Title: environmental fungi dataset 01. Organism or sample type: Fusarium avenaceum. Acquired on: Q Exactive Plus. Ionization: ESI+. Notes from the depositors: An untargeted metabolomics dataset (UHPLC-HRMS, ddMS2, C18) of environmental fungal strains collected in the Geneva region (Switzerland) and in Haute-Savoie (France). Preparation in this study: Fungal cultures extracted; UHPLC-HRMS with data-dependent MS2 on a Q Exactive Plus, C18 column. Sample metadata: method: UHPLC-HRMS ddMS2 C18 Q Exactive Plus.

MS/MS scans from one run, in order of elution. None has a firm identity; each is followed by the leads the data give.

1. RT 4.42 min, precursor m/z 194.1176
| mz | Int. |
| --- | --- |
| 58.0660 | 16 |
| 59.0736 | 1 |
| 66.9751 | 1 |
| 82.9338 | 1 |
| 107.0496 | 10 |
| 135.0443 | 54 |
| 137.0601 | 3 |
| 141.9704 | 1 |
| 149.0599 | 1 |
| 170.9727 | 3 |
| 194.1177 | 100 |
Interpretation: Not annotated.

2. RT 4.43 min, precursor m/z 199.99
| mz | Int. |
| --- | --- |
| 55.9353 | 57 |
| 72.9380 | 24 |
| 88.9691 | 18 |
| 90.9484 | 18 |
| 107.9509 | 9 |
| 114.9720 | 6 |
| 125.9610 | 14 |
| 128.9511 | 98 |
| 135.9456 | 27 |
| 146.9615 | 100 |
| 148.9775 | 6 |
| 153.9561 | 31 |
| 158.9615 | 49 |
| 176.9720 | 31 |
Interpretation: Likely inorganic or metal-containing ion.

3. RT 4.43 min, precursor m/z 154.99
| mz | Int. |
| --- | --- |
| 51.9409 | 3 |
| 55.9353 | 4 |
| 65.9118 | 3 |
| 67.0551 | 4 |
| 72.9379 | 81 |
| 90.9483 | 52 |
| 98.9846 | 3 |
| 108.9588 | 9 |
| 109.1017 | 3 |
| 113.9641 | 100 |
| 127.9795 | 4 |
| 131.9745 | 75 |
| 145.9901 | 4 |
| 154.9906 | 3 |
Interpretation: Likely inorganic or metal-containing ion.

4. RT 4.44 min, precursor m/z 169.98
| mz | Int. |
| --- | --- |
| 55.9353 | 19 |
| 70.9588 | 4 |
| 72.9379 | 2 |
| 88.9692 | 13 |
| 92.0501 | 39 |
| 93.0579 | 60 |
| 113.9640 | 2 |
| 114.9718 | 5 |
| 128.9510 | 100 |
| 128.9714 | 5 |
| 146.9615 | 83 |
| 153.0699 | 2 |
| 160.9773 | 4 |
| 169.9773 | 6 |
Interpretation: Likely inorganic or metal-containing ion.

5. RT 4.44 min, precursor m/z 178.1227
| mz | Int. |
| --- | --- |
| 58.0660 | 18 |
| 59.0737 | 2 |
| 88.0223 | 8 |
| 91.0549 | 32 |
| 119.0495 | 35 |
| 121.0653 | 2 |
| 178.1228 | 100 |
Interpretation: No annotation.

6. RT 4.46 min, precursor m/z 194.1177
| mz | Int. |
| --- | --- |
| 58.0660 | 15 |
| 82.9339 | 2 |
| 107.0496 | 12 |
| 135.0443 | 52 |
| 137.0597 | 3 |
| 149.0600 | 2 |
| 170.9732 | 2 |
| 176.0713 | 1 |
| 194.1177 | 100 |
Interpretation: No confident match or formula.

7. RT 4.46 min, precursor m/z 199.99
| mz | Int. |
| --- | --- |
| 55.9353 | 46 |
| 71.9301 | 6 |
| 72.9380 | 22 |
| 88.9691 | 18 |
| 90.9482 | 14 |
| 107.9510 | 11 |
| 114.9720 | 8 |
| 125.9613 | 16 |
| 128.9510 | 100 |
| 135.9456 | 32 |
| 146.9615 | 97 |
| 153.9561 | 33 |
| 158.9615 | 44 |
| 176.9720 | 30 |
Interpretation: Likely inorganic or metal-containing ion.

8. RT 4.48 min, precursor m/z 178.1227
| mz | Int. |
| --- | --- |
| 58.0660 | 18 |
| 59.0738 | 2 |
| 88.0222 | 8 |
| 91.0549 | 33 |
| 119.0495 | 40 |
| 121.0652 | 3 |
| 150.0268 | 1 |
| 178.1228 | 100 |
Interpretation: Unknown.

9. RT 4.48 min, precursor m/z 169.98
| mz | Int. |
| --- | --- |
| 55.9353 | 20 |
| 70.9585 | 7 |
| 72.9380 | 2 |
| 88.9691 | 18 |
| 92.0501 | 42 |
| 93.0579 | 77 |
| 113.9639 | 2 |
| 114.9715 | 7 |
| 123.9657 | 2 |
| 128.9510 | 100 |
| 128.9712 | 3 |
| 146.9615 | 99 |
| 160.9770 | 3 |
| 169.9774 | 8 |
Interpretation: Likely inorganic or metal-containing ion.

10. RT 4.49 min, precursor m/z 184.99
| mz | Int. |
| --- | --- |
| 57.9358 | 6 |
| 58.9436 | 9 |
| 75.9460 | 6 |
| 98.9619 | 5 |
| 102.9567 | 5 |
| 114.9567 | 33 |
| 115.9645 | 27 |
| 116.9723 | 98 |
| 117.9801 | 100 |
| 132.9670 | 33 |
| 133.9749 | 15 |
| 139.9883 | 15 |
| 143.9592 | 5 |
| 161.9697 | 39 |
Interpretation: Likely inorganic or metal-containing ion.

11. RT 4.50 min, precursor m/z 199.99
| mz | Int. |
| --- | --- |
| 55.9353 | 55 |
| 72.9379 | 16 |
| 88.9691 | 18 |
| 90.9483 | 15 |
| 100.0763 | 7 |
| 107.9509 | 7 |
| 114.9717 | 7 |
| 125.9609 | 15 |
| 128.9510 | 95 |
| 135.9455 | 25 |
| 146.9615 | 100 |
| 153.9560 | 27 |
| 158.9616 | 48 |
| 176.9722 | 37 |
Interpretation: Likely inorganic or metal-containing ion.

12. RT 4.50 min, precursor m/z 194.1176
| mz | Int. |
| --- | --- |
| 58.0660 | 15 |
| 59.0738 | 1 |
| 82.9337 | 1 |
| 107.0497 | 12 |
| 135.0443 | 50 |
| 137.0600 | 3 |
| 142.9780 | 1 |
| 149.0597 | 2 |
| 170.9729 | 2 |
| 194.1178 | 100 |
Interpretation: No confident match or formula.

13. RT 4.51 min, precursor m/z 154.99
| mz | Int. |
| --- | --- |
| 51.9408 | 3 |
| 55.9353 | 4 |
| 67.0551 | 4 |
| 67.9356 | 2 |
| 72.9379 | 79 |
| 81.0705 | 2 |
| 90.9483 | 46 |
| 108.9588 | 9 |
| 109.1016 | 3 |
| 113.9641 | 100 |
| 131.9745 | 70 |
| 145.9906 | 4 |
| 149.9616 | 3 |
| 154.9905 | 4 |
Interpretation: Likely inorganic or metal-containing ion.

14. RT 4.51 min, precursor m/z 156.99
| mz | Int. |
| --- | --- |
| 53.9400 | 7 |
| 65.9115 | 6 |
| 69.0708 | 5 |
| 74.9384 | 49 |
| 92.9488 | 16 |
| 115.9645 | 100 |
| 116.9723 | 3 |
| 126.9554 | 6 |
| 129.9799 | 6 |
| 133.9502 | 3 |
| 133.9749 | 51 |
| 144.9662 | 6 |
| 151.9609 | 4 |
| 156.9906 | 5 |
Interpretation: Likely inorganic or metal-containing ion.

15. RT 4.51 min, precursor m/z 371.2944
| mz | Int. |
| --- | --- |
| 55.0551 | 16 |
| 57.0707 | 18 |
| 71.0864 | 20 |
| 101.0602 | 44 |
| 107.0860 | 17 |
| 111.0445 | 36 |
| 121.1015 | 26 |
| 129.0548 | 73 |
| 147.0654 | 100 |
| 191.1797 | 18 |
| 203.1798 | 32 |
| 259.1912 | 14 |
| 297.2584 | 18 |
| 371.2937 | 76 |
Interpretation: Unknown.
